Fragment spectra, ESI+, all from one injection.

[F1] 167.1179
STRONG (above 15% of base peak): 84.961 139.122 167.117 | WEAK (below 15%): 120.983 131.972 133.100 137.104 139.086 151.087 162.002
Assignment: C9H15N2O+; most likely C9H14N2O as [M+H]+. No structure assigned. RT = 1.0 min

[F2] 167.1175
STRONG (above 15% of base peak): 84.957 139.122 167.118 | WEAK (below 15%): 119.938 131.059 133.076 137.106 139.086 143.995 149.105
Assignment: C9H15N2O+; most likely C9H14N2O as [M+H]+. No structure assigned. RT = 1.0 min

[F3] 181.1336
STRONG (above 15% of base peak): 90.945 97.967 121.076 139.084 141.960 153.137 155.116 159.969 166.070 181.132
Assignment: No annotation. RT = 0.8 min

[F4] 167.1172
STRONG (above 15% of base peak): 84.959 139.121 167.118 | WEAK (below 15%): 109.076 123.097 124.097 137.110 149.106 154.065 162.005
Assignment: Tentative composition C9H15N2O+. A better scan would help confirm this. RT = 0.8 min

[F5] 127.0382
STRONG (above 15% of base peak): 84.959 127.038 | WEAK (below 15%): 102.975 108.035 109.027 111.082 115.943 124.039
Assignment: Tentative composition C6H7O3+. A better scan would help confirm this. RT = 0.9 min

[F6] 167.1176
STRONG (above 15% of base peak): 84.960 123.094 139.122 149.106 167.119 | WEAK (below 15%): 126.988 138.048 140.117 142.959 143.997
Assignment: C9H15N2O+; most likely C9H14N2O as [M+H]+. No structure assigned. RT = 0.9 min

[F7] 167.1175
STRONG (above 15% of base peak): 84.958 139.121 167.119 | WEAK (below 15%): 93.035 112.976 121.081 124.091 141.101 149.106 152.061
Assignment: Composition C9H15N2O+; not identified further. A better scan would help confirm this. RT = 1.0 min

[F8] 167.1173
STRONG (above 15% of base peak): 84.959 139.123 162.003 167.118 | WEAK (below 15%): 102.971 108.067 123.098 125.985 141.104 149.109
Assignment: Tentative composition C9H15N2O+. A better scan would help confirm this. RT = 0.9 min

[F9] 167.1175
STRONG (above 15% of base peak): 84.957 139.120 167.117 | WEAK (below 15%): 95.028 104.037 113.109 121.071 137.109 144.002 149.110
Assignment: Tentative composition C9H15N2O+. RT = 1.0 min

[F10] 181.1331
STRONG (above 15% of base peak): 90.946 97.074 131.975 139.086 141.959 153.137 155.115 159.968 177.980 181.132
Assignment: Losses from the precursor: CO to 153.137, C3H6 to 139.086. RT = 0.9 min

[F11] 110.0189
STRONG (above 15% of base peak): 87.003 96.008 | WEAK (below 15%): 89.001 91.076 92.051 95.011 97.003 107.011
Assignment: Probably not a sample metabolite as such: magnesium adduct ion, MgC2H4N3O+. A better scan would help confirm this. RT = 0.8 min

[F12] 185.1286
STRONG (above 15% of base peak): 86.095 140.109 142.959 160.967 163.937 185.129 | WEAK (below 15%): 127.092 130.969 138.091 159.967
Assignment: Tentative composition C9H17N2O2+. RT = 0.8 min

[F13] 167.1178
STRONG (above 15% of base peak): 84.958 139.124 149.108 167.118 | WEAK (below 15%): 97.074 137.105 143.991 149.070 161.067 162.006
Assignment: Tentative composition C9H15N2O+. RT = 1.1 min

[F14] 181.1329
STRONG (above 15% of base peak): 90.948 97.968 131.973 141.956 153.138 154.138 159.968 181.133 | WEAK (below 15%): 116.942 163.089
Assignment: Losses from the precursor: CO to 153.138. RT = 0.8 min

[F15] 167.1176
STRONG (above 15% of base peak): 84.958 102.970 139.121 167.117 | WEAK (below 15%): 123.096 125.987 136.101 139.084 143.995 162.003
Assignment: Tentative composition C9H15N2O+. RT = 1.0 min

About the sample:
Acquired on: maXis 4G
Run type: blank
Dataset: AMG Bloom Attack
